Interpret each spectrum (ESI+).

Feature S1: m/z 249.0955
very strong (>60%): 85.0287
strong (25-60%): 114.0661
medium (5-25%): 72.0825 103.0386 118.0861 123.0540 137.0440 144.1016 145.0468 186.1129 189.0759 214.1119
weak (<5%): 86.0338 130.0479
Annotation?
[M+Na]+ of C9H14N4O3, probably Carnosine, NCCC(=O)NC(Cc1cnc[nH]1)C(=O)O. This ion alone may not settle the call. Estimated probability 0.78. RT 20 s.
Peak assignments: 85.0287 C4H5O2+; 103.0386 C4H7O3+; 114.0661 C4H8N3O+; 118.0861 C5H12NO2+; 130.0479 C3H9NNaO3+; 144.1016 C7H14NO2+

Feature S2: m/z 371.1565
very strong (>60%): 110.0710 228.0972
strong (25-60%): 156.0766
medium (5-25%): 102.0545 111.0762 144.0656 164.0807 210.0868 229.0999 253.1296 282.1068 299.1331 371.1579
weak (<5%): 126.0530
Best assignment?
Small ions: 156.0766 C6H10N3O2+, 144.0656 C6H10NO3+, 110.0710 C5H8N3+, 102.0545 C4H8NO2+. Commonly read as 110.0710 (histidine immonium), though other structures fit. RT 27 s.

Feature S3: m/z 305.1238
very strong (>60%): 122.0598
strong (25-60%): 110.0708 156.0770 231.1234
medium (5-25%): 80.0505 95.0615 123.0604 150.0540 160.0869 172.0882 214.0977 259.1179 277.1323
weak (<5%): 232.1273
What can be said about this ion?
C14H17N4O4+; most likely C14H16N4O4 as [M+H]+. No structure assigned. Class: Carboxylic acids and derivatives. Estimated probability 0.83. RT 42 s.
Candidates for C14H16N4O4 [M+H]+, with the chance of each: O=Cc1cccn1CCC(=O)NC(Cc1cnc[nH]1)C(=O)O (in silico): 14%; CC(=O)c1cccn1CC(=O)NC(Cc1cnc[nH]1)C(=O)O (in silico): 3%; not listed: 83%
Peak assignments: 110.0708 C5H8N3+; 122.0598 C7H8NO+; 150.0540 C8H8NO2+; 156.0770 C6H10N3O2+; 160.0869 C9H10N3+; 172.0882 C12H12O+•; 214.0977 C12H12N3O+ (C2H5NO3 lost); 231.1234 C12H15N4O+ (C2H2O3 lost); 259.1179 C13H15N4O2+ (CH2O2 lost)

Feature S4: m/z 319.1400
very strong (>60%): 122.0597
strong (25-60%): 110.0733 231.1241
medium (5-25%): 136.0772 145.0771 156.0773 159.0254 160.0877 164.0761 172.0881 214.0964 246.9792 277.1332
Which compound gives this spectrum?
C15H19N4O4+; most likely C15H18N4O4 as [M+H]+. No structure assigned. Class: Carboxylic acids and derivatives. Estimated probability 0.87. RT 82 s.
Candidates for C15H18N4O4 [M+H]+, with the chance of each: CC(=O)c1cccn1CCC(=O)NC(Cc1cnc[nH]1)C(=O)O (in silico): 17%; not listed: 83%
Peak assignments: 122.0597 C7H8NO+; 156.0773 C6H10N3O2+; 160.0877 C9H10N3+; 214.0964 C12H12N3O+; 231.1241 C12H15N4O+ (C3H4O3 lost)

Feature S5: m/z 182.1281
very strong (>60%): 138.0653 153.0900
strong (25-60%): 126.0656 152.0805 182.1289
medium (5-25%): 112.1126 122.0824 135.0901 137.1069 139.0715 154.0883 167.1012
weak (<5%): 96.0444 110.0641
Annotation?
C9H16N3O+; most likely C9H15N3O as [M+H]+. No structure assigned. A better scan would help confirm this. Estimated probability 0.90. RT 190 s.
Peak assignments: 96.0444 C5H6NO+ (C4H10N2 lost); 112.1126 C7H14N+ (C2H2N2O lost); 126.0656 C5H8N3O+ (C4H8 lost); 137.1069 C8H13N2+ (CH3NO lost); 138.0653 C6H8N3O+ (C3H8 lost); 153.0900 C7H11N3O+•; 182.1289 C9H16N3O+ (precursor)

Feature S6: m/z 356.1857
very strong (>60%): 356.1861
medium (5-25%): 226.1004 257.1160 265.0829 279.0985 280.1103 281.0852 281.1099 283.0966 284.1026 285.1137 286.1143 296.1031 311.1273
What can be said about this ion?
Best ion formula, uncertain: C21H26NO4+. A better scan would help confirm this. RT 201 s.

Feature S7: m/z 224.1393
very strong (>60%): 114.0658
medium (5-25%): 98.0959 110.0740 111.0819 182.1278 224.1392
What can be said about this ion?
Ranked ion formulas (unconfirmed): C11H18N3O2+ (score 0.52, explains 76%). If C11H18N3O2+: fragment formulas: 182.1278 C9H16N3O+, 114.0658 C4H8N3O+, 98.0959 C6H12N+. RT 207 s.

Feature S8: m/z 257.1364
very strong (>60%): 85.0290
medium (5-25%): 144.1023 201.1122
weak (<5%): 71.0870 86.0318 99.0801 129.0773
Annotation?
No confident match or formula. RT 214 s.

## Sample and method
Source given for the study: food metagenome
Acquired on: maXis
Material: food and beverage
Method: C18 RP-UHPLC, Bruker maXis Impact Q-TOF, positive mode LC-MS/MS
Extract: ethanol
Study: Global Foodomics dataset 3500
